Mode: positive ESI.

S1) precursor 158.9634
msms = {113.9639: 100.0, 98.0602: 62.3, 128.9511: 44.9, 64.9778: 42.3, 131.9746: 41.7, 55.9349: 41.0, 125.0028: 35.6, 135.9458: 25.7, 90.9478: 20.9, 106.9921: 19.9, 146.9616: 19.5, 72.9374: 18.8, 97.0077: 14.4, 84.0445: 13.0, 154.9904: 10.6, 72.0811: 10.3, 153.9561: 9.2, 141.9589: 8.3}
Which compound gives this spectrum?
Reads as inorganic or metal-containing ion. Observed at 53 s.

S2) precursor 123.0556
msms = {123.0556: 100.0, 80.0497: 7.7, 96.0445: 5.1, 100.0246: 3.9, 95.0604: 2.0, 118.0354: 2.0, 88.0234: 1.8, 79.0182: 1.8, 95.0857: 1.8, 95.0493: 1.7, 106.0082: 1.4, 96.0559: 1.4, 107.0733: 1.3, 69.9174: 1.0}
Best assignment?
Likely formula C6H6N2O ([M+H]+, ion C6H7N2O+). Likely class: Pyridines and derivatives. A better scan would help confirm this. Observed at 48 s.
Ranked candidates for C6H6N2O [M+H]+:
35% Nicotinamide, NC(=O)c1cccnc1
5% Isonicotinamide, NC(=O)c1ccncc1
4% 5H-imidazo[2,1-b][1,3]oxazine, C1=COc2nccn2C1
56% not listed
Assigned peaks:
79.0182 C5H3O+ (CH4N2 lost)
80.0497 C5H6N+ (HNCO lost)
95.0604 C5H7N2+ (CO lost)
96.0445 C5H6NO+ (HCN lost)
123.0556 C6H7N2O+ (precursor)

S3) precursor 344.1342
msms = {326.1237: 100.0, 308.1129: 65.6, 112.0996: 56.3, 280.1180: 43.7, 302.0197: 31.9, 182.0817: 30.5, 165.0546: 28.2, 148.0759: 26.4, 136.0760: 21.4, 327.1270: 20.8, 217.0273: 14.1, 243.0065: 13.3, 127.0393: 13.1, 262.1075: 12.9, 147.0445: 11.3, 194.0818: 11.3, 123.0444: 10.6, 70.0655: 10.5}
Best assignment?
Likely N-Fructosyl tyrosine, O=C(O)C(Cc1ccc(O)cc1)NCC1(O)OC(CO)C(O)C1O or a close isomer (C15H21NO8, [M+H]+). Likely class: Carboxylic acids and derivatives. Observed at 55 s.
Ranked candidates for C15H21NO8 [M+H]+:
26% N-Fructosyl tyrosine, O=C(O)C(Cc1ccc(O)cc1)NCC1(O)OC(CO)C(O)C1O
10% N-(1-deoxy-fructopyranos-1-yl)-tyrosine betaine, O=C(O)C(Cc1ccc(O)cc1)NCC1(O)OCC(O)C(O)C1O
64% not listed
Assigned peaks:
70.0655 C4H8N+
123.0444 C7H7O2+
127.0393 C6H7O3+
136.0760 C8H10NO+
147.0445 C9H7O2+
148.0759 C9H10NO+
165.0546 C9H9O3+
182.0817 C9H12NO3+
194.0818 C10H12NO3+
262.1075 C14H16NO4+ (CH6O4 lost)
280.1180 C14H18NO5+ (CH2O2 + H2O lost)
308.1129 C15H18NO6+ (2 H2O lost)
326.1237 C15H20NO7+ (H2O lost)

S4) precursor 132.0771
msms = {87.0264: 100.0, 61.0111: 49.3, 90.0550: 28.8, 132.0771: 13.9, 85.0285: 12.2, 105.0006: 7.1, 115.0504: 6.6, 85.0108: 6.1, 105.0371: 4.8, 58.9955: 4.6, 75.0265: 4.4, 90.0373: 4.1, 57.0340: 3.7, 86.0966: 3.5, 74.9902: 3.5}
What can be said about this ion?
Ion formula C4H10N3O2+; adduct and structure open. Some main peaks are unassigned, so the spectrum may be mixed. Observed at 51 s.

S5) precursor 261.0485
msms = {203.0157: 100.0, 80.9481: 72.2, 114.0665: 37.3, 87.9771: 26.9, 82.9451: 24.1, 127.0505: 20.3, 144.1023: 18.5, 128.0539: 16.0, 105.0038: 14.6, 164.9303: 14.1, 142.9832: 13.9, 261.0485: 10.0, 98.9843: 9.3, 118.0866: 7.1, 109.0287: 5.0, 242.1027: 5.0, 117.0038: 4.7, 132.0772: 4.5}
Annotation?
By mass alone: 127.0505 C5H7N2O2+, 114.0665 C4H8N3O+, 109.0287 C6H5O2+. Observed at 40 s.

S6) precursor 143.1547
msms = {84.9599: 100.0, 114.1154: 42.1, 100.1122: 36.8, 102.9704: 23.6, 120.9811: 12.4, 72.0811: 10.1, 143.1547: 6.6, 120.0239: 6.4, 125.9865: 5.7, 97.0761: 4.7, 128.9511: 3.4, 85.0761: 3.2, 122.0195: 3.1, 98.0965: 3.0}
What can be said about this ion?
Likely formula C8H18N2 ([M+H]+, ion C8H19N2+). Some main peaks are unassigned, so the spectrum may be mixed. Observed at 48 s.

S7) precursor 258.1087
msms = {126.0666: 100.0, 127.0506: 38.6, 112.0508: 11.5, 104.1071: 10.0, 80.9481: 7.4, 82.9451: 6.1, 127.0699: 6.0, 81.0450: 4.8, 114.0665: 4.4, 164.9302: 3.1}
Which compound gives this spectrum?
Best ion formula, uncertain: C10H16N3O5+. Observed at 42 s.
Ranked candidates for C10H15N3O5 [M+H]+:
30% 5-Methylcytidine, Cc1cn(C2OC(CO)C(O)C2O)c(=O)nc1N
4% Cc1c(C(N)=O)ncn1C1OC(CO)C(O)C1O
66% not listed
Assigned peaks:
81.0450 C4H5N2+
112.0508 C4H6N3O+
114.0665 C4H8N3O+
126.0666 C5H8N3O+
127.0506 C5H7N2O2+

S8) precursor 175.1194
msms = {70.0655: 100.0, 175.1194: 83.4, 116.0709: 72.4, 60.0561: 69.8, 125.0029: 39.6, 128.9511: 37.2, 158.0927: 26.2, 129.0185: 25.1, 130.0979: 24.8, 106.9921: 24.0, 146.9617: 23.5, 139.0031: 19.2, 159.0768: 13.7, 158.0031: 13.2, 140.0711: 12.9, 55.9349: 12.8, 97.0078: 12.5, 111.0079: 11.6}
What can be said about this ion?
Likely Arginine, NC(N)=NCCCC(N)C(=O)O (C6H14N4O2, [M+H]+). Likely class: Carboxylic acids and derivatives. Observed at 59 s.
Ranked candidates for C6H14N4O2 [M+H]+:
79% Arginine, NC(N)=NCCCC(N)C(=O)O
21% not listed
Assigned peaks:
70.0655 C4H8N+
116.0709 C5H10NO2+ (CH5N3 lost)
130.0979 C5H12N3O+ (CH3NO lost)
158.0927 C6H12N3O2+ (NH3 lost)
175.1194 C6H15N4O2+ (precursor)

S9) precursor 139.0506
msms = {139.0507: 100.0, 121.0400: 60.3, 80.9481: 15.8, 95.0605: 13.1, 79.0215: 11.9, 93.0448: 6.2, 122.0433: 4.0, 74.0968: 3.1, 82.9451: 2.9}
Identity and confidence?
Likely Urocanic acid, O=C(O)C=Cc1cnc[nH]1 (C6H6N2O2, [M+H]+). Observed at 42 s.
Ranked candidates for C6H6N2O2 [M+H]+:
84% Urocanic acid, O=C(O)C=Cc1cnc[nH]1
16% not listed
Assigned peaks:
93.0448 C5H5N2+ (CH2O2 lost)
95.0605 C5H7N2+ (CO2 lost)
121.0400 C6H5N2O+ (H2O lost)
139.0507 C6H7N2O2+ (precursor)

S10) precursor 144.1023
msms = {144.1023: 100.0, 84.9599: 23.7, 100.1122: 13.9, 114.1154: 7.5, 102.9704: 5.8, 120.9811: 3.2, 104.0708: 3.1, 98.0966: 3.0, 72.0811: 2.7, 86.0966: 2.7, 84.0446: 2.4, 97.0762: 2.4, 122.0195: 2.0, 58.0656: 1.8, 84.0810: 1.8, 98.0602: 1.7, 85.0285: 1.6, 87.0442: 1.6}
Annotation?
Best ion formula, uncertain: C7H14NO2+. Observed at 43 s.

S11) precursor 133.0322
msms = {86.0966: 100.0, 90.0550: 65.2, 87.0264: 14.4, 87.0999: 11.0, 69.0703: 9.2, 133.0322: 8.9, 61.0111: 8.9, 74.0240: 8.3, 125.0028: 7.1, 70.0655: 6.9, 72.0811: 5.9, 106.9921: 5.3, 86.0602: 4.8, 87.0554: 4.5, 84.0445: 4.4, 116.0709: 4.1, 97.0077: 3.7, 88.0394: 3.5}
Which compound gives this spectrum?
Precursor loses CH2O2 to 87.0264. By mass alone: 69.0703 C5H9+. Observed at 53 s.

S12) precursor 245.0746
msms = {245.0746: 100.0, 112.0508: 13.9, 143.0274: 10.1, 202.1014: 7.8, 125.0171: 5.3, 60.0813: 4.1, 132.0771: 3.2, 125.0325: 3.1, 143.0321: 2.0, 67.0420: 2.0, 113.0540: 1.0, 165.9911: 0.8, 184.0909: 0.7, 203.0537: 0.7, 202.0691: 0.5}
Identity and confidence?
Ion formula C7H14N2NaO6+; adduct and structure open. Another ion of the same compound would help confirm this. Observed at 40 s.

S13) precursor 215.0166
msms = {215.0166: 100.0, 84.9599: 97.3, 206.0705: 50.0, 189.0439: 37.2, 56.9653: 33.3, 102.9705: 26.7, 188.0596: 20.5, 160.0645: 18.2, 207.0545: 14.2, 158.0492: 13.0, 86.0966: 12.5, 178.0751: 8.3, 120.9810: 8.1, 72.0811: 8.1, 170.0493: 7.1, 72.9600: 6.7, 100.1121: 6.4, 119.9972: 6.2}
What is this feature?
No annotation. Observed at 58 s.

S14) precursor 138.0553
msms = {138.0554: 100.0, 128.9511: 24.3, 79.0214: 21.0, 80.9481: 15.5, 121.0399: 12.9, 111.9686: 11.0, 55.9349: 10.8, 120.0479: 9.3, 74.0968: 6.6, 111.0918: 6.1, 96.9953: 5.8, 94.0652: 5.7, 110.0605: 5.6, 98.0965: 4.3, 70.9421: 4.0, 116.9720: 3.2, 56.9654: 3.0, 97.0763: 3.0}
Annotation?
Ion formula C7H8NO2+; adduct and structure open. Observed at 50 s.

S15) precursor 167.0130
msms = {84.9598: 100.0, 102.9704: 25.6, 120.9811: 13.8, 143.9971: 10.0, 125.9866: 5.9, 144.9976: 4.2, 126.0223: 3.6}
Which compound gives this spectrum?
Reads as inorganic or metal-containing ion. Observed at 46 s.

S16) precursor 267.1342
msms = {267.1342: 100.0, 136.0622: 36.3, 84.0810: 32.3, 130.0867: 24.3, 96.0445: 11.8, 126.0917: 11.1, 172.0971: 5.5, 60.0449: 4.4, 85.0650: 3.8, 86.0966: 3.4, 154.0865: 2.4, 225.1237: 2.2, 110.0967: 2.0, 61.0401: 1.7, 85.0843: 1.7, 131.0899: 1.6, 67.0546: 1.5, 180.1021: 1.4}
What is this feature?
Ion formula C13H19N2O4+; adduct and structure open. Likely class: Carboxylic acids and derivatives. Observed at 57 s.
Ranked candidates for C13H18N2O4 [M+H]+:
12% CC(=O)NC(CCCCn1ccc(=O)cc1)C(=O)O (in silico)
3% CC(=O)NC(CCCC[n+]1cccc(O)c1)C(=O)[O-] (in silico)
85% not listed
Assigned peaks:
60.0449 C2H6NO+
67.0546 C5H7+
84.0810 C5H10N+
85.0650 C5H9O+
86.0966 C5H12N+
96.0445 C5H6NO+
110.0967 C7H12N+
126.0917 C7H12NO+
130.0867 C6H12NO2+
154.0865 C8H12NO2+
172.0971 C8H14NO3+ (C5H5NO lost)
225.1237 C11H17N2O3+ (C2H2O lost)
267.1342 C13H19N2O4+ (precursor)

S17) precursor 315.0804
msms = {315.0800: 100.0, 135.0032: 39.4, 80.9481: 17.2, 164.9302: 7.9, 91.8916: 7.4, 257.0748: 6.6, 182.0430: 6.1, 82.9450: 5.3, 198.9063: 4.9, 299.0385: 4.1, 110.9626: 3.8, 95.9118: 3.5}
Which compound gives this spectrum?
Likely EDTA, O=C(O)CN(CCN(CC(=O)O)CC(=O)O)CC(=O)O (C10H16N2O8, [M+Na]+). A better scan would help confirm this. Observed at 47 s.
Ranked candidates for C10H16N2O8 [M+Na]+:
75% EDTA, O=C(O)CN(CCN(CC(=O)O)CC(=O)O)CC(=O)O
4% O=CC(O)N(CCN(CC(=O)O)CC(=O)O)CC(=O)O
3% CC(=O)ON(CCN(CC(=O)O)CC(=O)O)CC(=O)O
3% O=COCN(CCN(CC(=O)O)CC(=O)O)CC(=O)O
15% not listed
Assigned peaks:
135.0032 C2H3N2O5+
182.0430 C6H9NNaO4+
257.0748 C8H14N2NaO6+ (C2H2O2 lost)
315.0800 C10H16N2NaO8+ (precursor)

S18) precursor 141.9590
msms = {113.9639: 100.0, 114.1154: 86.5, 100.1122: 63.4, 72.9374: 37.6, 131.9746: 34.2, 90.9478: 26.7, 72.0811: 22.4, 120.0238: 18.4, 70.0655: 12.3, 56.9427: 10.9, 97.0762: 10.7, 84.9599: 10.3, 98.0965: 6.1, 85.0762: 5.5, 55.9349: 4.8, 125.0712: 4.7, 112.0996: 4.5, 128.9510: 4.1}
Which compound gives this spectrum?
Reads as inorganic or metal-containing ion. Observed at 52 s.

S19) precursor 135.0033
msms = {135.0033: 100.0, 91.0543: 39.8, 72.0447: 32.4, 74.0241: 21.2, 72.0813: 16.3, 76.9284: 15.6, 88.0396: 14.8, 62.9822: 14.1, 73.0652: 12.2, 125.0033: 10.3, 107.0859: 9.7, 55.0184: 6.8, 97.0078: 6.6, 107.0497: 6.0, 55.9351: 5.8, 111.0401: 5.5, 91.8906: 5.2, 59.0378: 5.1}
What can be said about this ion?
Unknown. Observed at 48 s.

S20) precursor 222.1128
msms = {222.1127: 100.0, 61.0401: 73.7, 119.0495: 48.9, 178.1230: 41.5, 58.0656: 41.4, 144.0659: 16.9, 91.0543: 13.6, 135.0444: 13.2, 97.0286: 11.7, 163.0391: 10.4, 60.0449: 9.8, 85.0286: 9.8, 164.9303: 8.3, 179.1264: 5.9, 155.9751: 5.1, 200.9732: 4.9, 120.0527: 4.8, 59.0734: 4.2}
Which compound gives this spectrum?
Ion formula C12H16NO3+; adduct and structure open. Observed at 49 s.
Assigned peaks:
58.0656 C3H8N+
60.0449 C2H6NO+
85.0286 C4H5O2+
91.0543 C7H7+
97.0286 C5H5O2+
119.0495 C8H7O+
135.0444 C8H7O2+ (C4H9NO lost)
144.0659 C6H10NO3+ (C6H6 lost)
163.0391 C9H7O3+ (C3H9N lost)
178.1230 C11H16NO+ (CO2 lost)
222.1127 C12H16NO3+ (precursor)

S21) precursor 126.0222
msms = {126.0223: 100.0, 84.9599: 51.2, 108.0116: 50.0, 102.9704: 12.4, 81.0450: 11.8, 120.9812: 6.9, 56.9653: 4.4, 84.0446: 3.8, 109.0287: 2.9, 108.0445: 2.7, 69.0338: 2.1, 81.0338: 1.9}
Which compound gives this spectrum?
Ion formula C2H8NO3S+; adduct and structure open. Observed at 40 s.

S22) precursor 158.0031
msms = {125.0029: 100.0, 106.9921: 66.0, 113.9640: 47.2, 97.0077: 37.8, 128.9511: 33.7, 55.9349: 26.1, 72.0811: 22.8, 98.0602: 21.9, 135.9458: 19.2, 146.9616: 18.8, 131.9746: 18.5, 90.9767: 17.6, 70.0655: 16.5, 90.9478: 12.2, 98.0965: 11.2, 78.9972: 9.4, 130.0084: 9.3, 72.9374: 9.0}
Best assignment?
Unassigned. Observed at 48 s.

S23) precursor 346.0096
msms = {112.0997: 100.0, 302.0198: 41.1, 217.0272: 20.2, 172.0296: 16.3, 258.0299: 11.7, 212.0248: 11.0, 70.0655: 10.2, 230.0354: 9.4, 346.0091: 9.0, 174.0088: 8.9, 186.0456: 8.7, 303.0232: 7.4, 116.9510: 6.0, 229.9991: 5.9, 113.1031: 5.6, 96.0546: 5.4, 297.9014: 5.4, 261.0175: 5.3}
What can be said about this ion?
Precursor loses CO2 to 302.0198. By mass alone: 70.0655 C4H8N+. Observed at 59 s.

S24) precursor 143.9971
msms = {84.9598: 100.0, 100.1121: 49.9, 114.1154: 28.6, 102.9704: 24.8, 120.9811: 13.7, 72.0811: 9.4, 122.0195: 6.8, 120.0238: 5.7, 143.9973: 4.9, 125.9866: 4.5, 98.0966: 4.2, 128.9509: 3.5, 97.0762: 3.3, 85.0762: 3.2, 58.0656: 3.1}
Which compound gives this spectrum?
Not annotated. Observed at 45 s.

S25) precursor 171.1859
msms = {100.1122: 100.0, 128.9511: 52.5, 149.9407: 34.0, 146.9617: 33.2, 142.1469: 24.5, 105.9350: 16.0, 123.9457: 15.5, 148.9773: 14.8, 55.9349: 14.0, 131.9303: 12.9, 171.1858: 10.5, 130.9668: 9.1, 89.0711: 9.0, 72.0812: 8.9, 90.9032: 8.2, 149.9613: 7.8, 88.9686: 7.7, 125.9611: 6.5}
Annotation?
Likely formula C10H22N2 ([M+H]+, ion C10H23N2+). Some main peaks are unassigned, so the spectrum may be mixed. Observed at 48 s.

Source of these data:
Source: Rattus norvegicus
Mass spectrometer: Q Exactive
Sex: female
Time: baseline
Dataset: Nicotine Feeding Response Metabolomics
Keywords: nicotine, untargetted metabolomics
MassIVE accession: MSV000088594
